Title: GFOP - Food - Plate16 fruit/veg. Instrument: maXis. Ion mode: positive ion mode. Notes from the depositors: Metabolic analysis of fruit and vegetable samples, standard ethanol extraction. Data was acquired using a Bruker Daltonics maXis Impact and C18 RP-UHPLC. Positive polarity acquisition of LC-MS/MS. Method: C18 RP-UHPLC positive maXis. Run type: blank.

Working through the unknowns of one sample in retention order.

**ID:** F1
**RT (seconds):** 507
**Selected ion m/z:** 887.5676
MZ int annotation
95.0844 4
283.0199 100
284.0197 9
341.3031 10 C21H41O3+
605.5458 19 C37H74NaO4+
606.5538 10
627.5298 4
628.5416 5
629.5463 25 C39H74NaO4+
630.5618 9
631.5699 4
766.5692 4
767.5775 5 C41H84O10P+
887.5658 34 precursor
//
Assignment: Ion C45H85NaO13P+, likely [M+Na]+ of C45H85O13P; structure open.

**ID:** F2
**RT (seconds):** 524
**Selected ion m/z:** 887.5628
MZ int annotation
184.0725 6
283.0188 100 C6H13NaO9P+
284.0204 8
341.3040 4 C21H41O3+
605.5483 17
606.5525 12
627.5309 7
628.5337 6
629.5506 8
630.5523 6
631.5677 5 C41H75O4+
707.4950 3
766.5740 4
887.5563 27 precursor
//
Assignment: Ion C45H85NaO13P+, likely [M+Na]+ of C45H85O13P; structure open. Likely class: Glycerophospholipids.

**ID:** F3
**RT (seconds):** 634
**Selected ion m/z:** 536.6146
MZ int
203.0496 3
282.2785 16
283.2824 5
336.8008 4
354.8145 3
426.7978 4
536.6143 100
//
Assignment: Likely inorganic or metal-containing ion. A better scan would help confirm this.

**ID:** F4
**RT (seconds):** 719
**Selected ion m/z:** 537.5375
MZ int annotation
281.2961 14 C18H37N2+
282.2798 100 C18H36NO+
283.2821 19
299.3067 28 C18H39N2O+
300.3085 6
537.5363 4 precursor
//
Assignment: Tentatively N-[2-(hexadecanoylamino)ethyl]hexadecanamide, CCCCCCCCCCCCCCCC(=O)NCCNC(=O)CCCCCCCCCCCCCCC or a related isomer (C34H68N2O2, [M+H]+).
Structure candidates for C34H68N2O2 [M+H]+, most likely first: N-[2-(hexadecanoylamino)ethyl]hexadecanamide, CCCCCCCCCCCCCCCC(=O)NCCNC(=O)CCCCCCCCCCCCCCC 0.68; none of these 0.32

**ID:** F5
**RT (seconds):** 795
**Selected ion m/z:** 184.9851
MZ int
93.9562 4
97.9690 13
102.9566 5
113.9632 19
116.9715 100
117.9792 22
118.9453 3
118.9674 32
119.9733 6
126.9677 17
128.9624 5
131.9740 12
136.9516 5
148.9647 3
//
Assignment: Likely inorganic or metal-containing ion.

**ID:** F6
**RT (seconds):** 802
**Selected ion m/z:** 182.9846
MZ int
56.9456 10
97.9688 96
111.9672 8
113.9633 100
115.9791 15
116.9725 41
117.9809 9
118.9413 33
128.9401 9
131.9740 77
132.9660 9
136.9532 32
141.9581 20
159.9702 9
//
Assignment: Likely inorganic or metal-containing ion.
